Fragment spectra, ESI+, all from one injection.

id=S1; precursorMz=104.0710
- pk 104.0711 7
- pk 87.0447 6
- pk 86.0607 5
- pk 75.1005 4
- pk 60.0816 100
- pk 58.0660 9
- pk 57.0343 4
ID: C4H10NO2+; most likely C4H9NO2 as [M+H]+. No structure assigned. The spectrum may be mixed. RT = 864 s Collision energy 35.
Assigned peaks: 104.0711: C4H10NO2+ precursor; 87.0447: C4H7O2+ (loss of NH3); 86.0607: C4H8NO+ (loss of H2O); 60.0816: C3H10N+ (loss of CO2); 58.0660: C3H8N+ (loss of CH2O2); 57.0343: C3H5O+ (loss of CH5NO)

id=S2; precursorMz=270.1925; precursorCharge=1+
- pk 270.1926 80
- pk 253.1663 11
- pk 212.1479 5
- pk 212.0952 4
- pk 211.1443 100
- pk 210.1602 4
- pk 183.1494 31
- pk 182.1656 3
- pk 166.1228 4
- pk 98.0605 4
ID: Tentatively cyclo(L-Leu-Arg), CC(C)CC1NC(=O)C(CCCNC(=N)N)NC1=O or a related isomer (C12H23N5O2, [M+H]+). RT = 863 s Collision energy 35.
Assigned peaks: 270.1926: C12H24N5O2+ precursor; 253.1663: C12H21N4O2+ (loss of NH3); 211.1443: C11H19N2O2+ (loss of CH5N3); 183.1494: C10H19N2O+ (loss of C2H5N3O)
Candidates for C12H23N5O2 [M+H]+, with the chance of each: cyclo(L-Leu-Arg), CC(C)CC1NC(=O)C(CCCNC(=N)N)NC1=O 0.36; CCC(C)C1NC(=O)C(CCCNC(=N)N)NC1=O (in silico) 0.08; other 0.56

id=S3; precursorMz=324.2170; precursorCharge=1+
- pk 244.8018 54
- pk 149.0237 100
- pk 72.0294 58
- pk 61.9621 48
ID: Tentative composition C18H30NO4+. Some main peaks are unassigned, so the spectrum may be mixed. RT = 859 s Collision energy 35.

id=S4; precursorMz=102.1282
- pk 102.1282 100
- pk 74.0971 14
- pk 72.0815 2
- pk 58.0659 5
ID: Tentatively Triethylamine, CCN(CC)CC (C6H15N, [M+H]+). RT = 860 s Collision energy 35.
Assigned peaks: 102.1282: C6H16N+ precursor; 74.0971: C4H12N+ (loss of C2H4); 72.0815: C4H10N+ (loss of C2H6); 58.0659: C3H8N+ (loss of C3H8)
Candidates for C6H15N [M+H]+, with the chance of each: Triethylamine, CCN(CC)CC 0.55; other 0.45

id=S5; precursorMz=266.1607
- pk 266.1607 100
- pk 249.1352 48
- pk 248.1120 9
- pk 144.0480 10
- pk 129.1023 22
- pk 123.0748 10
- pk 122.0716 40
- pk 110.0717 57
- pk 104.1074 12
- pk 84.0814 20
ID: C12H20N5O2+; most likely C12H19N5O2 as [M+H]+. No structure assigned. A better scan would help confirm this. RT = 861 s Collision energy 35.
Assigned peaks: 266.1607: C12H20N5O2+ precursor; 249.1352: C12H17N4O2+ (loss of NH3); 129.1023: C6H13N2O+ (loss of C6H7N3O); 122.0716: C6H8N3+ (loss of C6H12N2O2); 110.0717: C5H8N3+ (loss of C7H12N2O2); 104.1074: C5H14NO+ (loss of C7H6N4O); 84.0814: C5H10N+ (loss of C7H10N4O2)
Candidates for C12H19N5O2 [M+H]+, with the chance of each: NCCCCC1NC(=O)C(Cc2cnc[nH]2)NC1=O (in silico) 0.14; other 0.86

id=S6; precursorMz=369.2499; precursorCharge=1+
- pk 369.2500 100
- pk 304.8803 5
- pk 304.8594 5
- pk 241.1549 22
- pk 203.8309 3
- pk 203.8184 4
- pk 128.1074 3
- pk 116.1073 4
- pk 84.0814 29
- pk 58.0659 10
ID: Tentative composition C18H33N4O4+. A better scan would help confirm this. RT = 861 s Collision energy 35.
Assigned peaks: 369.2500: C18H33N4O4+ precursor; 241.1549: C12H21N2O3+ (loss of C6H12N2O); 128.1074: C7H14NO+; 116.1073: C6H14NO+; 84.0814: C5H10N+; 58.0659: C3H8N+

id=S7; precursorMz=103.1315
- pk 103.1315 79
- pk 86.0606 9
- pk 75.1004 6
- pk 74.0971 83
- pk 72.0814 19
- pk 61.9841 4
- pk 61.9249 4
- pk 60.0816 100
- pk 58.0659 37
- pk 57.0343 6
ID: No confident match or formula. RT = 860 s Collision energy 35.

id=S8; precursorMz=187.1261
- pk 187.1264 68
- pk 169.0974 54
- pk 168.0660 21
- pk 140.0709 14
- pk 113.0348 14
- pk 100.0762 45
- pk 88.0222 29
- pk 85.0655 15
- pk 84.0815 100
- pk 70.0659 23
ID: Small ions: 84.0815 C5H10N+, 70.0659 C4H8N+. Possible markers: 84.0815 (lysine or pipecolate immonium), 70.0659 (proline immonium). RT = 862 s Collision energy 35.

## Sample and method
Organism: Bacteroides thetaiotaomicron
Acquired on: Thermo Q-Exactive HF
Method: HILIC-HRMS
Strain: ATCC 29148
Time: 24 h
Material: microbial cells
Treatment: 13C-labelled inulin tracer
This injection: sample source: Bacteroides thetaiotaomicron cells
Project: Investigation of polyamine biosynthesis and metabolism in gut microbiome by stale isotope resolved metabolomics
